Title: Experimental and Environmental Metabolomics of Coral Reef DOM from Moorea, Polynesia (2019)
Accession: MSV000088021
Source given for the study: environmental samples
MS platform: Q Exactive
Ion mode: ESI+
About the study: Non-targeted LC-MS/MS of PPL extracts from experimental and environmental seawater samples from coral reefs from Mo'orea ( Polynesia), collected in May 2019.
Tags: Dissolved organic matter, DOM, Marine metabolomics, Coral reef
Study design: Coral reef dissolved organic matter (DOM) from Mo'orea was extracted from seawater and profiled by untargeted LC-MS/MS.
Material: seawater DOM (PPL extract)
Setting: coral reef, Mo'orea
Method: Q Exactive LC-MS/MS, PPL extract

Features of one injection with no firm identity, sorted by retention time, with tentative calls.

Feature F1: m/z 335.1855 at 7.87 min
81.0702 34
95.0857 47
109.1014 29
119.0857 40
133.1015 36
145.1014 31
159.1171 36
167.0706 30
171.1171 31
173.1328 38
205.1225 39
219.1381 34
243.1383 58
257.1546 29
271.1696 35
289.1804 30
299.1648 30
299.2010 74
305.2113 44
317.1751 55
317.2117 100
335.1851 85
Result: Ion formula C19H27O5+; adduct and structure open. (p = 1.00).
Peak formulas, by exact mass: 335.1851 C19H27O5+ (precursor); 317.1751 C19H25O4+ loss of H2O; 299.1648 C19H23O3+ loss of 2 H2O; 289.1804 C18H25O3+ loss of CH2O2; 271.1696 C18H23O2+ loss of CH2O2 + H2O; 257.1546 C17H21O2+ loss of C2H6O3; 243.1383 C16H19O2+ loss of C3H8O3; 219.1381 C14H19O2+ loss of C5H8O3; 205.1225 C13H17O2+ loss of C6H10O3; 173.1328 C13H17+ loss of C6H10O5; 171.1171 C13H15+ loss of C6H12O5; 167.0706 C9H11O3+ loss of C10H16O2; 159.1171 C12H15+ loss of C7H12O5; 145.1014 C11H13+ loss of C8H14O5; 133.1015 C10H13+; 119.0857 C9H11+; 109.1014 C8H13+; 95.0857 C7H11+; 81.0702 C6H9+

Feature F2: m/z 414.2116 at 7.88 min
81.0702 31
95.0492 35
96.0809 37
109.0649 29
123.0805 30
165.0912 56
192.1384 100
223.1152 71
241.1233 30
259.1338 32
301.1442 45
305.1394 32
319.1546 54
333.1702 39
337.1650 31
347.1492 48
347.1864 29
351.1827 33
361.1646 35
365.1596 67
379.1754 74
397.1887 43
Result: Ion formula probably C20H32NO8+. (p = 0.56).
Peak formulas, by exact mass: 379.1754 C20H27O7+ loss of H2O + NH3; 365.1596 C19H25O7+ loss of CH7NO; 361.1646 C20H25O6+ loss of 2 H2O + NH3; 347.1492 C19H23O6+ loss of CH9NO2; 337.1650 C18H25O6+ loss of C2H7NO2; 333.1702 C19H25O5+ loss of CH7NO3; 319.1546 C18H23O5+ loss of C2H9NO3; 305.1394 C17H21O5+ loss of C3H11NO3; 301.1442 C18H21O4+ loss of C2H11NO4; 192.1384 C12H18NO+; 165.0912 C10H13O2+; 123.0805 C8H11O+; 109.0649 C7H9O+; 96.0809 C6H10N+; 95.0492 C6H7O+; 81.0702 C6H9+

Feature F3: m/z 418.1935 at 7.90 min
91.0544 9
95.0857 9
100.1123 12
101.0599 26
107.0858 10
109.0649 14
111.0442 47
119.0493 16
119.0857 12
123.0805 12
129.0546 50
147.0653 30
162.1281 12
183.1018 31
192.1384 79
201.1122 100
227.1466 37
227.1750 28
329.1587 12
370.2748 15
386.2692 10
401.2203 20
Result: Small ions: 162.1281 C11H16N+, 147.0653 C6H11O4+, 129.0546 C6H9O3+, 123.0805 C8H11O+, 119.0857 C9H11+, 111.0442 C6H7O2+, 109.0649 C7H9O+, 107.0858 C8H11+, 101.0599 C5H9O2+, 100.1123 C6H14N+, 95.0857 C7H11+, 91.0544 C7H7+. Formula: undetermined. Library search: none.

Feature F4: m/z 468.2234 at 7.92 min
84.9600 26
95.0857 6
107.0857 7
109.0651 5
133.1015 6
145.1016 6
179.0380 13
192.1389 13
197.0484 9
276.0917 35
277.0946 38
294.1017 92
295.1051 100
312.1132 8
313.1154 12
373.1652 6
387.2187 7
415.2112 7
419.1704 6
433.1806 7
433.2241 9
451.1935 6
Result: Ion formula C23H34NO9+; adduct and structure open. A better scan would help confirm this.

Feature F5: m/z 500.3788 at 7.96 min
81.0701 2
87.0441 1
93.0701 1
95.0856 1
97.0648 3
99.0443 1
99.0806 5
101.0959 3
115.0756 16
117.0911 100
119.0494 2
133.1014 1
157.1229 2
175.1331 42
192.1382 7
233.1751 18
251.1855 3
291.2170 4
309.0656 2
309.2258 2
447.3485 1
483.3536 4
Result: Likely PPG (8), CC(O)COC(C)COC(C)COC(C)COC(C)COC(C)COC(C)COC(C)CO (C24H50O9, [M+NH4]+). Class: Organooxygen compounds. (p = 0.76).
Candidates for C24H50O9 [M+NH4]+, with the chance of each: PPG (8), CC(O)COC(C)COC(C)COC(C)COC(C)COC(C)COC(C)COC(C)CO, p=76%; OCCCOCCCOCCCOCCCOCCCOCCCOCCCOCCCO, p=5%; CC(O)COC(C)COC(C)COC(C)COCC(C)OCC(C)OCC(C)OCC(C)O, p=4%; something else, p=15%
Peak formulas, by exact mass: 483.3536 C24H51O9+ loss of NH3; 233.1751 C12H25O4+; 192.1382 C12H18NO+; 175.1331 C9H19O3+; 117.0911 C6H13O2+; 115.0756 C6H11O2+; 99.0806 C6H11O+

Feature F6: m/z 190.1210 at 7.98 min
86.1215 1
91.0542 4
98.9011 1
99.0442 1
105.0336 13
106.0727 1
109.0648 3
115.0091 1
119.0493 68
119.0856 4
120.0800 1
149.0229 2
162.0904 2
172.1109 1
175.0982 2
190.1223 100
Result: Small ions: 119.0856 C9H11+, 91.0542 C7H7+. Formula: undetermined. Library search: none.

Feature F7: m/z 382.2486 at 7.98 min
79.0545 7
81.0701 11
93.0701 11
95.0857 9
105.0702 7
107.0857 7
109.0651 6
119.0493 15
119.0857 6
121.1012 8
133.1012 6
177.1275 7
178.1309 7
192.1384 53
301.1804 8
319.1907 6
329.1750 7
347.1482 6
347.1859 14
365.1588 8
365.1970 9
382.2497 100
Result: Small ions: 133.1012 C10H13+, 121.1012 C9H13+, 119.0857 C9H11+, 109.0651 C7H9O+, 107.0857 C8H11+, 105.0702 C8H9+, 95.0857 C7H11+, 93.0701 C7H9+, 81.0701 C6H9+, 79.0545 C6H7+. Ranked ion formulas (unconfirmed): C23H32N3O2+ (64% of fragment height). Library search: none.

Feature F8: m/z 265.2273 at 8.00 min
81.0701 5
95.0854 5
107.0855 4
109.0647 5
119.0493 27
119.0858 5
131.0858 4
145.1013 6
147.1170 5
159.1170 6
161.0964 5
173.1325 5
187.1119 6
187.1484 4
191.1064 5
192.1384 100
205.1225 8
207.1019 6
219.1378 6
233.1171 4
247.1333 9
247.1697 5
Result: Ion formula probably C16H29N2O+. This spectrum alone may not be enough to confirm it. (p = 0.67).
Peak formulas, by exact mass: 192.1384 C12H18NO+ loss of C4H11N; 187.1484 C14H19+ loss of C2H10N2O; 173.1325 C13H17+ loss of C3H12N2O; 147.1170 C11H15+ loss of C5H14N2O; 145.1013 C11H13+ loss of C5H16N2O; 131.0858 C10H11+ loss of C6H18N2O; 119.0858 C9H11+ loss of C7H18N2O; 119.0493 C8H7O+ loss of C8H22N2; 109.0647 C7H9O+ loss of C9H20N2; 107.0855 C8H11+ loss of C8H18N2O; 95.0854 C7H11+ loss of C9H18N2O; 81.0701 C6H9+ loss of C10H20N2O

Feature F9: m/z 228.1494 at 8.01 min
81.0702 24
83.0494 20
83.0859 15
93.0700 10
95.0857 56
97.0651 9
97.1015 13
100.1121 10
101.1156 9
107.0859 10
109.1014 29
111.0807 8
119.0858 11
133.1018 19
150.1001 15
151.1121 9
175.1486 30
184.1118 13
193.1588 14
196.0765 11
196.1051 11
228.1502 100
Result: Ion formula C14H18N3+; adduct and structure open. A better scan would help confirm this. (p = 0.96).
Peak formulas, by exact mass: 228.1502 C14H18N3+ (precursor); 184.1118 C13H14N+ loss of CH4N2; 133.1018 C10H13+ loss of C4H5N3; 119.0858 C9H11+ loss of C5H7N3; 109.1014 C8H13+ loss of C6H5N3; 107.0859 C8H11+ loss of C6H7N3; 100.1121 C6H14N+ loss of C8H4N2; 97.1015 C7H13+ loss of C7H5N3; 95.0857 C7H11+ loss of C7H7N3; 93.0700 C7H9+ loss of C7H9N3; 83.0859 C6H11+ loss of C8H7N3; 81.0702 C6H9+ loss of C8H9N3

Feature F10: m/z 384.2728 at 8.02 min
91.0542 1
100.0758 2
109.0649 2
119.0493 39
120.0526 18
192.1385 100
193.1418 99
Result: Ion formula probably C24H35N2O2+. The selected precursor is its M+1 isotope peak. (p = 0.81)

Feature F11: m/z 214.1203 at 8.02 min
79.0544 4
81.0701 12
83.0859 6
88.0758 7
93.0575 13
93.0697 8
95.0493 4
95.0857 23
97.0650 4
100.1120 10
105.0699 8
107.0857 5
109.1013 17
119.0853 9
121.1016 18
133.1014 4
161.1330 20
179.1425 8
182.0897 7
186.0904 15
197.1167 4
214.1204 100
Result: Ion C12H17NNaO+, likely [M+Na]+ of C12H17NO; structure open. (p = 0.71).
Peak formulas, by exact mass: 214.1204 C12H17NNaO+ (precursor); 161.1330 C12H17+ loss of NNaO; 133.1014 C10H13+ loss of C2H4NNaO; 121.1016 C9H13+ loss of C3H4NNaO; 119.0853 C9H11+ loss of C3H6NNaO; 109.1013 C8H13+ loss of C4H4NNaO; 107.0857 C8H11+ loss of C4H6NNaO; 105.0699 C8H9+ loss of C4H8NNaO; 100.1120 C6H14N+ loss of C6H3NaO; 97.0650 C6H9O+ loss of C6H8NNa; 95.0857 C7H11+ loss of C5H6NNaO; 95.0493 C6H7O+ loss of C6H10NNa; 93.0697 C7H9+ loss of C5H8NNaO; 93.0575 C6H7N+•; 88.0758 C4H10NO+ loss of C8H7Na; 83.0859 C6H11+ loss of C6H6NNaO; 81.0701 C6H9+ loss of C6H8NNaO; 79.0544 C6H7+ loss of C6H10NNaO

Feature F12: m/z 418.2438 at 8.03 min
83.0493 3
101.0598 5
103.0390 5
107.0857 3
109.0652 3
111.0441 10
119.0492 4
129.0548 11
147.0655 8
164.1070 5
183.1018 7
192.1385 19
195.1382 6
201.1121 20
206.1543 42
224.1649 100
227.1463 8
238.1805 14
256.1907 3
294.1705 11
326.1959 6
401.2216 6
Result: Ion formula probably C20H36NO8+. (p = 0.74).
Peak formulas, by exact mass: 326.1959 C17H28NO5+ loss of C3H8O3; 238.1805 C14H24NO2+ loss of C6H12O6; 224.1649 C13H22NO2+ loss of C7H14O6; 206.1543 C13H20NO+; 201.1121 C10H17O4+; 195.1382 C12H19O2+; 192.1385 C12H18NO+; 183.1018 C10H15O3+; 164.1070 C10H14NO+; 147.0655 C6H11O4+; 129.0548 C6H9O3+; 111.0441 C6H7O2+; 103.0390 C4H7O3+; 101.0598 C5H9O2+

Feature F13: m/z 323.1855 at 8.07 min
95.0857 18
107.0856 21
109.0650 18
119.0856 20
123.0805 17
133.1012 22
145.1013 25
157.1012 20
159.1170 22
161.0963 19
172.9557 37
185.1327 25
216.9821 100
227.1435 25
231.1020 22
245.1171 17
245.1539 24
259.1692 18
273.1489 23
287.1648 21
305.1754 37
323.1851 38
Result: Ion formula C18H27O5+; adduct and structure open. (p = 0.99).
Peak formulas, by exact mass: 323.1851 C18H27O5+ (precursor); 305.1754 C18H25O4+ loss of H2O; 287.1648 C18H23O3+ loss of 2 H2O; 273.1489 C17H21O3+ loss of CH6O2; 259.1692 C17H23O2+ loss of CH2O2 + H2O; 245.1539 C16H21O2+ loss of C2H6O3; 245.1171 C15H17O3+ loss of C3H10O2; 227.1435 C16H19O+ loss of C2H8O4; 185.1327 C14H17+ loss of C4H10O5; 161.0963 C11H13O+ loss of C7H14O4; 159.1170 C12H15+ loss of C6H12O5; 157.1012 C12H13+ loss of C6H14O5; 145.1013 C11H13+ loss of C7H14O5; 133.1012 C10H13+ loss of C8H14O5; 123.0805 C8H11O+; 119.0856 C9H11+; 109.0650 C7H9O+; 107.0856 C8H11+; 95.0857 C7H11+

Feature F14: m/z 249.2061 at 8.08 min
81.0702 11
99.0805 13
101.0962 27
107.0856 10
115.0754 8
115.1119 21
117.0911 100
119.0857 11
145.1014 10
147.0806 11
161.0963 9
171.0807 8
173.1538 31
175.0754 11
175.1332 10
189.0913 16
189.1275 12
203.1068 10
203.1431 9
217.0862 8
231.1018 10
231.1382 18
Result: Ion C13H29O4+, likely [M+H]+ of C13H28O4; structure open. Class: Organooxygen compounds. (p = 0.89).
Peak formulas, by exact mass: 175.1332 C9H19O3+ loss of C4H10O; 173.1538 C10H21O2+ loss of C3H8O2; 119.0857 C9H11+ loss of C4H18O4; 117.0911 C6H13O2+ loss of C7H16O2; 115.1119 C7H15O+ loss of C6H14O3; 115.0754 C6H11O2+ loss of C7H18O2; 107.0856 C8H11+ loss of C5H18O4; 101.0962 C6H13O+ loss of C7H16O3; 99.0805 C6H11O+ loss of C7H18O3; 81.0702 C6H9+ loss of C7H20O4

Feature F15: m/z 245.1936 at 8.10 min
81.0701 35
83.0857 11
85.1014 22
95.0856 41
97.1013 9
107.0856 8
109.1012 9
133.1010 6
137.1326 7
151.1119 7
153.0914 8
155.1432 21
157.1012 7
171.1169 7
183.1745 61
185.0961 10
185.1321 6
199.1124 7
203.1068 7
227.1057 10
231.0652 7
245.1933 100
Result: Ion formula probably C14H29OS+. (p = 0.56).
Candidates for C14H29OS [M]+, with the chance of each: CCCCCCCCCC(=O)CC[S+](C)C (in silico), p=16%; something else, p=84%
Peak formulas, by exact mass: 245.1933 C14H29OS+ (precursor); 183.1745 C12H23O+ loss of C2H6S; 155.1432 C10H19O+ loss of C4H10S; 137.1326 C10H17+ loss of C4H12OS; 109.1012 C8H13+ loss of C6H16OS; 107.0856 C8H11+ loss of C6H18OS; 97.1013 C7H13+ loss of C7H16OS; 95.0856 C7H11+ loss of C7H18OS; 85.1014 C6H13+ loss of C8H16OS; 83.0857 C6H11+ loss of C8H18OS; 81.0701 C6H9+ loss of C8H20OS

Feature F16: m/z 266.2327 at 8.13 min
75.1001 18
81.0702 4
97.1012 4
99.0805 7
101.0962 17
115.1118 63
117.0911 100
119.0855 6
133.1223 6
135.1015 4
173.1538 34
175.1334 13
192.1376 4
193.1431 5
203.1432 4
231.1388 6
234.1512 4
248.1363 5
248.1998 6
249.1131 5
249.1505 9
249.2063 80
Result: [M+NH4]+ of C13H28O4; a weak lead is Tri(propylene glycol) butyl ether, CCCCOCC(C)OCC(C)OCC(C)O or something close to it. Class: Organooxygen compounds. (p = 0.54).
Peak formulas, by exact mass: 249.2063 C13H29O4+ loss of NH3; 193.1431 C9H21O4+ loss of C4H11N; 173.1538 C10H21O2+ loss of C3H11NO2; 133.1223 C7H17O2+ loss of C6H15NO2; 119.0855 C9H11+ loss of C4H21NO4; 117.0911 C6H13O2+ loss of C7H19NO2; 115.1118 C7H15O+ loss of C6H17NO3; 101.0962 C6H13O+ loss of C7H19NO3; 99.0805 C6H11O+ loss of C7H21NO3; 97.1012 C7H13+ loss of C6H19NO4

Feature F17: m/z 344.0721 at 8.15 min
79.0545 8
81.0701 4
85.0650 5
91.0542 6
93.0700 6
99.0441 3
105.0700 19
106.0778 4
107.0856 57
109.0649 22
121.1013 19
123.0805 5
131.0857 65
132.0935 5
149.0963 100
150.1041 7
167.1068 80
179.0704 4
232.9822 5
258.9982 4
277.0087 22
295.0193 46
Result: Small ions: 131.0857 C10H11+, 121.1013 C9H13+, 109.0649 C7H9O+, 107.0856 C8H11+, 105.0700 C8H9+, 93.0700 C7H9+, 91.0542 C7H7+, 85.0650 C5H9O+, 79.0545 C6H7+. Ranked ion formulas (unconfirmed): C15H19ClNO4S+ (100% of fragment height). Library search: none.

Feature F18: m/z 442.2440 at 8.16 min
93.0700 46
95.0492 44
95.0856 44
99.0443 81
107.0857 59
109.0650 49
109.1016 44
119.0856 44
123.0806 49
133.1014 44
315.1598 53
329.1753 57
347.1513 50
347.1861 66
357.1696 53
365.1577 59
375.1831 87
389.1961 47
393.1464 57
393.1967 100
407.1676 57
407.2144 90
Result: Ion C22H36NO8+, likely [M+NH4]+ of C22H32O8; structure open. (p = 0.95).
Peak formulas, by exact mass: 389.1961 C22H29O6+ loss of 2 H2O + NH3; 357.1696 C21H25O5+ loss of CH11NO3; 347.1861 C20H27O5+ loss of C2H9NO3; 329.1753 C20H25O4+ loss of C2H11NO4; 315.1598 C19H23O4+ loss of C3H13NO4; 133.1014 C10H13+; 123.0806 C8H11O+; 119.0856 C9H11+; 109.1016 C8H13+; 109.0650 C7H9O+; 107.0857 C8H11+; 99.0443 C5H7O2+; 95.0856 C7H11+; 95.0492 C6H7O+; 93.0700 C7H9+

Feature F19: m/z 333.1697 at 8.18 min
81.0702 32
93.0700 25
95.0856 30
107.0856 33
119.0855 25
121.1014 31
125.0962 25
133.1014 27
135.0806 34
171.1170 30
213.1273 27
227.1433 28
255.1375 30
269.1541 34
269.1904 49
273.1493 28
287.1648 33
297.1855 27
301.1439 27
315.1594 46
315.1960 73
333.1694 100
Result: Ion formula C19H25O5+; adduct and structure open. (p = 0.99).
Peak formulas, by exact mass: 333.1694 C19H25O5+ (precursor); 315.1594 C19H23O4+ loss of H2O; 301.1439 C18H21O4+ loss of CH4O; 287.1648 C18H23O3+ loss of CH2O2; 273.1493 C17H21O3+ loss of C2H4O2; 269.1541 C18H21O2+ loss of CH2O2 + H2O; 255.1375 C17H19O2+ loss of C2H6O3; 227.1433 C16H19O+ loss of C3H6O4; 213.1273 C15H17O+ loss of C4H8O4; 171.1170 C13H15+ loss of C6H10O5; 135.0806 C9H11O+ loss of C10H14O4; 133.1014 C10H13+; 125.0962 C8H13O+; 121.1014 C9H13+; 119.0855 C9H11+; 107.0856 C8H11+; 95.0856 C7H11+; 93.0700 C7H9+; 81.0702 C6H9+

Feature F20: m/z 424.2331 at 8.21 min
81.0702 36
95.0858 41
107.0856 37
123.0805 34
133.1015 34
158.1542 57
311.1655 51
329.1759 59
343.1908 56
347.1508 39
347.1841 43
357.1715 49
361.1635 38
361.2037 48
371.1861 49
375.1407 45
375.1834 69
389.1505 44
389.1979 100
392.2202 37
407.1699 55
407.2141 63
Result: Ion formula C22H34NO7+; adduct and structure open. (p = 1.00).
Peak formulas, by exact mass: 371.1861 C22H27O5+ loss of 2 H2O + NH3; 343.1908 C21H27O4+ loss of CH7NO3; 329.1759 C20H25O4+ loss of C2H9NO3; 311.1655 C20H23O3+ loss of C2H11NO4; 158.1542 C9H20NO+; 133.1015 C10H13+; 123.0805 C8H11O+; 107.0856 C8H11+; 95.0858 C7H11+; 81.0702 C6H9+

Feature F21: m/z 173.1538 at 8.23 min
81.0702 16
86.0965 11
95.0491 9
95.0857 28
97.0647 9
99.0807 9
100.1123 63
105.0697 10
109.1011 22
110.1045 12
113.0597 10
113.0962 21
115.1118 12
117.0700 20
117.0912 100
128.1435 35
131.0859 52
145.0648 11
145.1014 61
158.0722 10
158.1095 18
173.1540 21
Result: Losses from the precursor: C4H8 to 117.0912. Small ions: 128.1435 C8H18N+, 117.0912 C6H13O2+, 115.1118 C7H15O+, 113.0962 C7H13O+, 100.1123 C6H14N+, 99.0807 C6H11O+. Formula: undetermined. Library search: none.

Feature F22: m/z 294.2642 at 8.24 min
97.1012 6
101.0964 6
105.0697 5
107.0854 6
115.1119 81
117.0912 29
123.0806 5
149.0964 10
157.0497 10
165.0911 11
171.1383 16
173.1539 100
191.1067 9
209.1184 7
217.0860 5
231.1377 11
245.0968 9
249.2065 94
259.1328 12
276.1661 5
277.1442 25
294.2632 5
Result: Ion C15H36NO4+, likely [M+NH4]+ of C15H32O4; structure open. (p = 0.88).
Candidates for C15H32O4 [M+NH4]+, with the chance of each: 1-[2-[2-(2-ethoxypropoxy)propoxy]propoxy]butane, CCCCOCC(C)OCC(C)OCC(C)OCC, p=11%; something else, p=89%
Peak formulas, by exact mass: 294.2632 C15H36NO4+ (precursor); 249.2065 C13H29O4+ loss of C2H7N; 123.0806 C8H11O+ loss of C7H25NO3; 117.0912 C6H13O2+ loss of C9H23NO2; 115.1119 C7H15O+ loss of C8H21NO3; 107.0854 C8H11+ loss of C7H25NO4; 105.0697 C8H9+ loss of C7H27NO4; 101.0964 C6H13O+ loss of C9H23NO3; 97.1012 C7H13+ loss of C8H23NO4
